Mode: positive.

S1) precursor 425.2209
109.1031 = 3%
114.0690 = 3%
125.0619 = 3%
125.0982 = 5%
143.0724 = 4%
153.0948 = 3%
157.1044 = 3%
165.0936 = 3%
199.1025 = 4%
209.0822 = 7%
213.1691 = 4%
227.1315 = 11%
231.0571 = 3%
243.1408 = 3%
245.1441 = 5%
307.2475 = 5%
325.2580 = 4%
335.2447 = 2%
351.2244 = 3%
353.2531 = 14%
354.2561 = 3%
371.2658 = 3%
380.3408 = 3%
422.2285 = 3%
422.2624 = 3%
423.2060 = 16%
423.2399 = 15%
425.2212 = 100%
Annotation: Small ions: 109.1031 C8H13+. Formula: undetermined. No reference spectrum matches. Elutes at 263 s.

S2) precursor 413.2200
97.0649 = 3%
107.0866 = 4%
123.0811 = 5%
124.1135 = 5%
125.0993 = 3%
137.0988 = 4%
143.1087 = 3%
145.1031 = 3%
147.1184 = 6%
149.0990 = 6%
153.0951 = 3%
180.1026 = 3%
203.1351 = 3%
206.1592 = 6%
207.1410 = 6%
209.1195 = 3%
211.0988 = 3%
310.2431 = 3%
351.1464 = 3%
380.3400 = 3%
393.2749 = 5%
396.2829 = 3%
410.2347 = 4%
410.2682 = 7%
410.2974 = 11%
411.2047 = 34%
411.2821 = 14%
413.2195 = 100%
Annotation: Tentative composition C19H34NaO8+. This ion alone may not settle the call. Elutes at 264 s.

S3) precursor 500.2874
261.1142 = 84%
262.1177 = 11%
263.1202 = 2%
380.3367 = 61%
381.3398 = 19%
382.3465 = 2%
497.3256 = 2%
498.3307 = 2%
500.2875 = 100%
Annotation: Tentative composition C27H43NNaO4S+. A better scan would help confirm this. Elutes at 264 s.

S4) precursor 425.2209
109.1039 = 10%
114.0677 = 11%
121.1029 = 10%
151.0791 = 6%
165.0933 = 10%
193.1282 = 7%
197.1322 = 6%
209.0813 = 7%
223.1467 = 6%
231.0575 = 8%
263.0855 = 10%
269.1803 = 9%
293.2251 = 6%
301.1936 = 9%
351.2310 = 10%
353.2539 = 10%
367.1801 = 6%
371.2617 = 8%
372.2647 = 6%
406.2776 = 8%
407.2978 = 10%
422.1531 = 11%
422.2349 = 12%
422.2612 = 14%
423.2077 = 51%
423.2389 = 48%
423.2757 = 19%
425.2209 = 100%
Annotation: Small ions: 121.1029 C9H13+. Formula: undetermined. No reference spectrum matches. Elutes at 265 s.

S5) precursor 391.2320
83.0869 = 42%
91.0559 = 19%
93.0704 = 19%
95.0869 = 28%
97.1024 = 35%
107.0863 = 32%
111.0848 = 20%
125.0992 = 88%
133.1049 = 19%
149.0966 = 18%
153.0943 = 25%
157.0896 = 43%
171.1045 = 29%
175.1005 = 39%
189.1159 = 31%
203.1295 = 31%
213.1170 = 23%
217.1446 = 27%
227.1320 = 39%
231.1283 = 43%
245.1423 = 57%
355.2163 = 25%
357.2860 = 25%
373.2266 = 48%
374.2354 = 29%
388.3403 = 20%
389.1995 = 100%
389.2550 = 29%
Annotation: Tentative composition C19H35O8+. A better scan would help confirm this. Elutes at 265 s.

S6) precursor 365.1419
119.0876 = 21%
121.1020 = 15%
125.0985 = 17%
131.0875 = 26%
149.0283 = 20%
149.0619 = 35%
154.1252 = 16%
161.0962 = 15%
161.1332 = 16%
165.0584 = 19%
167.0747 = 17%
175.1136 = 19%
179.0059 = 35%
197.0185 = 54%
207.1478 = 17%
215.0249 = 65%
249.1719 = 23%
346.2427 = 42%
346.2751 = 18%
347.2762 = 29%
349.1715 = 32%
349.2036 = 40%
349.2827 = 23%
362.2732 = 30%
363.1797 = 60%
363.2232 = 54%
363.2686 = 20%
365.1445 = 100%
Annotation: Small ions: 154.1252 C9H16NO+, 125.0985 C8H13O+. Formula: undetermined. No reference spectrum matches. Elutes at 266 s.

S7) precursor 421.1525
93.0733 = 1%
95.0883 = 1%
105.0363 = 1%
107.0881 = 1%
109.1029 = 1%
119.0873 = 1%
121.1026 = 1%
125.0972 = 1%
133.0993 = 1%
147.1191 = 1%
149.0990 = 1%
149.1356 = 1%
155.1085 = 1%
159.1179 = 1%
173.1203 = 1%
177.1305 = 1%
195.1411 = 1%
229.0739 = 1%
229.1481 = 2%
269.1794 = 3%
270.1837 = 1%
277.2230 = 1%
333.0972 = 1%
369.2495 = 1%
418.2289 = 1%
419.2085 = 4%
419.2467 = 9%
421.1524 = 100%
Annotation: Small ions: 121.1026 C9H13+, 109.1029 C8H13+, 107.0881 C8H11+. Formula: undetermined. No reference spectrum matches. Elutes at 267 s.

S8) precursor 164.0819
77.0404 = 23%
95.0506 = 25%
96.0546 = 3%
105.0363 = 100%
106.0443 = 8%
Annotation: Tentative composition C8H10N3O+. Some main peaks are unassigned, so the spectrum may be mixed. Elutes at 269 s.

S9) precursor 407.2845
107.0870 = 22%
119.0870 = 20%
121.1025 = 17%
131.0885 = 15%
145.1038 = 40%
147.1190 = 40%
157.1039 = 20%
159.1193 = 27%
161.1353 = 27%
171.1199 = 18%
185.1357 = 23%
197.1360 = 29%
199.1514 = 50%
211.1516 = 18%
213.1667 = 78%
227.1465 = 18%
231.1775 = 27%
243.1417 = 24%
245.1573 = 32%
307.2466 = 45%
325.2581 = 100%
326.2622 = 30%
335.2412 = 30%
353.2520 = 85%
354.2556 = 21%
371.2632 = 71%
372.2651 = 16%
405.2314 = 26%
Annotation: [M+H]+ of C24H38O5; best candidate, uncertain: 3-alpha-7-beta-12-keto, CC(CCC(=O)O)C1CCC2C3C(O)CC4CC(O)CCC4(C)C3CC(=O)C12C. A better scan would help confirm this. Confidence 0.69. Elutes at 272 s.
Chance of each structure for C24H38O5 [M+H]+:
- 3-alpha-7-beta-12-keto, CC(CCC(=O)O)C1CCC2C3C(O)CC4CC(O)CCC4(C)C3CC(=O)C12C 0.69
- CC(CCC(=O)O)C1CC(=O)C2C3CCC4CC(O)CCC4(C)C3CC(O)C12C 0.03
- not listed 0.28
Annotated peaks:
- 107.0870 C8H11+
- 119.0870 C9H11+
- 121.1025 C9H13+
- 145.1038 C11H13+
- 147.1190 C11H15+
- 157.1039 C12H13+
- 159.1193 C12H15+
- 161.1353 C12H17+
- 171.1199 C13H15+
- 185.1357 C14H17+
- 197.1360 C15H17+
- 199.1514 C15H19+
- 211.1516 C16H19+
- 213.1667 C16H21+
- 231.1775 C16H23O+
- 245.1573 C16H21O2+
- 325.2581 C23H33O+
- 335.2412 C24H31O+
- 353.2520 C24H33O2+
- 371.2632 C24H35O3+

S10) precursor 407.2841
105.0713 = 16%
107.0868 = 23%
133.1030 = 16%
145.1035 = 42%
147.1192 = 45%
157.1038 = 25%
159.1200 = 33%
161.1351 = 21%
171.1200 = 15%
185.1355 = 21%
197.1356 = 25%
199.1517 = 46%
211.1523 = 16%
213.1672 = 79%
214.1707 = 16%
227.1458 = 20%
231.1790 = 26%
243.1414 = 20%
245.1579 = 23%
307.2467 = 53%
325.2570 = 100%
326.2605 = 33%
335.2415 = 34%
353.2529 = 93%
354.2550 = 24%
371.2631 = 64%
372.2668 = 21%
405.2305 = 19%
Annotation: [M+H]+ of C24H38O5; best candidate, uncertain: 3-alpha-7-beta-12-keto, CC(CCC(=O)O)C1CCC2C3C(O)CC4CC(O)CCC4(C)C3CC(=O)C12C. A better scan would help confirm this. Confidence 0.66. Elutes at 274 s.
Chance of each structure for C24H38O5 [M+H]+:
- 3-alpha-7-beta-12-keto, CC(CCC(=O)O)C1CCC2C3C(O)CC4CC(O)CCC4(C)C3CC(=O)C12C 0.66
- CC(CCC(=O)O)C1CC(=O)C2C3CCC4CC(O)CCC4(C)C3CC(O)C12C 0.03
- not listed 0.31
Annotated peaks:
- 105.0713 C8H9+
- 107.0868 C8H11+
- 133.1030 C10H13+
- 145.1035 C11H13+
- 147.1192 C11H15+
- 157.1038 C12H13+
- 161.1351 C12H17+
- 185.1355 C14H17+
- 197.1356 C15H17+
- 199.1517 C15H19+
- 213.1672 C16H21+
- 245.1579 C16H21O2+
- 325.2570 C23H33O+
- 335.2415 C24H31O+
- 353.2529 C24H33O2+
- 371.2631 C24H35O3+

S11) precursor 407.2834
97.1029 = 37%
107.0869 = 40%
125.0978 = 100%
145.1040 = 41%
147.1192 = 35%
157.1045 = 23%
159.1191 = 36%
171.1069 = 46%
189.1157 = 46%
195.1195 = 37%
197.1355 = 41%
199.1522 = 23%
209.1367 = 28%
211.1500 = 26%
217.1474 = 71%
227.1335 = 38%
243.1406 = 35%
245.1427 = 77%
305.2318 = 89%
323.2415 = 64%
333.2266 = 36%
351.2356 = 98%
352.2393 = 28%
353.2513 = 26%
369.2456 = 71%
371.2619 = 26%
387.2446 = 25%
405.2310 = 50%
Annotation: Tentative composition C24H39O5+. Confidence 0.71. Elutes at 276 s.
Chance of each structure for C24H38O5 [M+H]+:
- 3-alpha-7-beta-12-keto, CC(CCC(=O)O)C1CCC2C3C(O)CC4CC(O)CCC4(C)C3CC(=O)C12C 0.18
- not listed 0.82
Annotated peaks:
- 97.1029 C7H13+
- 107.0869 C8H11+
- 125.0978 C8H13O+
- 145.1040 C11H13+
- 147.1192 C11H15+
- 159.1191 C12H15+
- 195.1195 C15H15+
- 197.1355 C15H17+
- 211.1500 C16H19+
- 217.1474 C11H21O4+
- 245.1427 C12H21O5+
- 323.2415 C23H31O+
- 353.2513 C24H33O2+
- 371.2619 C24H35O3+

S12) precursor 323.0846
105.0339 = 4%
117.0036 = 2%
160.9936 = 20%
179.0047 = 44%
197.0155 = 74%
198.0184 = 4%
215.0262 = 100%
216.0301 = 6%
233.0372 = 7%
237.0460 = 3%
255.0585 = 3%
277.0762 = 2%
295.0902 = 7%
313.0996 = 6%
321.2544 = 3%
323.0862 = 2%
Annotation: Ranked ion formulas (unconfirmed): C9H15N4O9+, score 0.15; C13H15N4O4S+, score 0.10. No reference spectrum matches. Elutes at 276 s.

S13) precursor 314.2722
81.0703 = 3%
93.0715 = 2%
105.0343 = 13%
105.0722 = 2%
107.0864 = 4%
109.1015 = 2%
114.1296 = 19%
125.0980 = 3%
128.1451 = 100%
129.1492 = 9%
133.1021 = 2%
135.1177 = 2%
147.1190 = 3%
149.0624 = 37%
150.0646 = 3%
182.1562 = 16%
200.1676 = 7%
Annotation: Tentative composition C18H36NO3+. Confidence 0.80. Elutes at 282 s.
Annotated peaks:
- 105.0343 C7H5O+
- 114.1296 C7H16N+
- 128.1451 C8H18N+
- 182.1562 C11H20NO+
- 200.1676 C11H22NO2+

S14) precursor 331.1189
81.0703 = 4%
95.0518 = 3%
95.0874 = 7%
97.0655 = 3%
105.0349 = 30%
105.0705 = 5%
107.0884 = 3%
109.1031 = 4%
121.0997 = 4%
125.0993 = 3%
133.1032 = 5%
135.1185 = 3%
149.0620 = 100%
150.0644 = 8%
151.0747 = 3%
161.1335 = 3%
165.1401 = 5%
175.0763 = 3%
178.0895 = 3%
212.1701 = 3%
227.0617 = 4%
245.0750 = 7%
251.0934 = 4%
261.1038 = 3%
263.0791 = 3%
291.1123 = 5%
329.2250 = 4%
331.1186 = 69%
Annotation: Tentative composition C18H19O6+. A better scan would help confirm this. Confidence 0.79. Elutes at 286 s.
Annotated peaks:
- 81.0703 C6H9+
- 95.0874 C7H11+
- 105.0349 C7H5O+
- 105.0705 C8H9+
- 109.1031 C8H13+
- 133.1032 C10H13+
- 149.0620 C9H9O2+
- 331.1186 precursor

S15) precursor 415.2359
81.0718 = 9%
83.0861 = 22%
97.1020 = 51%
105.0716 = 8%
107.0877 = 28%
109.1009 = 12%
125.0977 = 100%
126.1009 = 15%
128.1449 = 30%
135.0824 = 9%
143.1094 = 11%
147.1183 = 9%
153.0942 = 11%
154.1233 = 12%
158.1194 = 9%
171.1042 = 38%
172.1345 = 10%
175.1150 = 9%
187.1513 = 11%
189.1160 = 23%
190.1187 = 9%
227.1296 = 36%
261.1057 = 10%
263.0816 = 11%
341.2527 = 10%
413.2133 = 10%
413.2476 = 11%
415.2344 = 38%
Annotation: The ion is C21H35O8+. A better scan would help confirm this. Confidence 0.91. Elutes at 287 s.
Annotated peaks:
- 81.0718 C6H9+
- 83.0861 C6H11+
- 97.1020 C7H13+
- 105.0716 C8H9+
- 107.0877 C8H11+
- 109.1009 C8H13+
- 125.0977 C8H13O+
- 135.0824 C9H11O+
- 143.1094 C8H15O2+
- 147.1183 C11H15+
- 171.1042 C9H15O3+
- 187.1513 C14H19+
- 227.1296 C12H19O4+
- 415.2344 precursor

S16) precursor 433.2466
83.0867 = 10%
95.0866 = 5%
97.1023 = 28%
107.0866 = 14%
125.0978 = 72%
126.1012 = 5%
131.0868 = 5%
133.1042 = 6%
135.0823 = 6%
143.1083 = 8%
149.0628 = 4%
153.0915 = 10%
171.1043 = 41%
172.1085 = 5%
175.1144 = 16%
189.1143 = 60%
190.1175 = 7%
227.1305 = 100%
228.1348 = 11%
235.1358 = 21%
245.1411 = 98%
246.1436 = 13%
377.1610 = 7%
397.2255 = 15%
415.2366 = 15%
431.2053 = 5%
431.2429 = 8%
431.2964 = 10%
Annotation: Likely magnesium adduct ion: MgC18H39N3O5S+. Confidence 0.54. Elutes at 288 s.

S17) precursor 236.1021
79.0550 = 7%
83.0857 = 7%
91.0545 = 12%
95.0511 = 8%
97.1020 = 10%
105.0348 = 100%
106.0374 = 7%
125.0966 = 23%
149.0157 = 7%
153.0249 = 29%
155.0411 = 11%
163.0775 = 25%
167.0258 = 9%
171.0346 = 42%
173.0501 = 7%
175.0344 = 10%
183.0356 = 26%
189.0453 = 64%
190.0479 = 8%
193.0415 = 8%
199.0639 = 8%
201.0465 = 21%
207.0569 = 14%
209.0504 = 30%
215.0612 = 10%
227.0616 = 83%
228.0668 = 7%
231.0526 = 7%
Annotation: Small ions: 97.1020 C7H13+, 83.0857 C6H11+. Formula: undetermined. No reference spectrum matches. Elutes at 288 s.

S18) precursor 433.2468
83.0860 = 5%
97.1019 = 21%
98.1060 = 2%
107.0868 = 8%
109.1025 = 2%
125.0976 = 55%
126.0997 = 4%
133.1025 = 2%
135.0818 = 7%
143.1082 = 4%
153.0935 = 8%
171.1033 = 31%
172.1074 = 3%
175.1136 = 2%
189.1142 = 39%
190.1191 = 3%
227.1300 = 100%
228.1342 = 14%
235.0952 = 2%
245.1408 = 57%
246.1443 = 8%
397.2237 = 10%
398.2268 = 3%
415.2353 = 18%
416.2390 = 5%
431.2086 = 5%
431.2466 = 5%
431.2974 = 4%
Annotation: Likely magnesium adduct ion: MgC18H39N3O5S+. Confidence 0.54. Elutes at 289 s.

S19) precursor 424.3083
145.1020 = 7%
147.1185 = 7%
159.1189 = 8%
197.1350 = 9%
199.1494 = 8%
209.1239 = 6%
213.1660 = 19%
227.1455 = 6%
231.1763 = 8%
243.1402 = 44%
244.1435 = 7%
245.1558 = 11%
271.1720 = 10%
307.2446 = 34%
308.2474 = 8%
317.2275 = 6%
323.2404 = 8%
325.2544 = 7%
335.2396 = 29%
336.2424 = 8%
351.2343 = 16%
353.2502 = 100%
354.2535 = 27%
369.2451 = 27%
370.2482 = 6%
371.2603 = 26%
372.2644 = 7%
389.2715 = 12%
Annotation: [M+NH4]+ of C24H38O5, probably 3-alpha-7-beta-12-keto, CC(CCC(=O)O)C1CCC2C3C(O)CC4CC(O)CCC4(C)C3CC(=O)C12C. Class: Steroids and steroid derivatives. Confidence 0.78. Elutes at 293 s.
Chance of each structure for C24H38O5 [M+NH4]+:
- 3-alpha-7-beta-12-keto, CC(CCC(=O)O)C1CCC2C3C(O)CC4CC(O)CCC4(C)C3CC(=O)C12C 0.78
- not listed 0.22
Annotated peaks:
- 145.1020 C11H13+
- 147.1185 C11H15+
- 159.1189 C12H15+
- 197.1350 C15H17+
- 199.1494 C15H19+
- 213.1660 C16H21+
- 227.1455 C16H19O+
- 231.1763 C16H23O+
- 307.2446 C23H31+
- 323.2404 C23H31O+
- 325.2544 C23H33O+
- 335.2396 C24H31O+
- 353.2502 C24H33O2+
- 371.2603 C24H35O3+
- 389.2715 C24H37O4+

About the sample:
Source: Homo sapiens
Mass spectrometer: impact
Sample: method: C18 RP-UHPLC, positive mode, Bruker Maxis Impact; material: Urine
Dataset: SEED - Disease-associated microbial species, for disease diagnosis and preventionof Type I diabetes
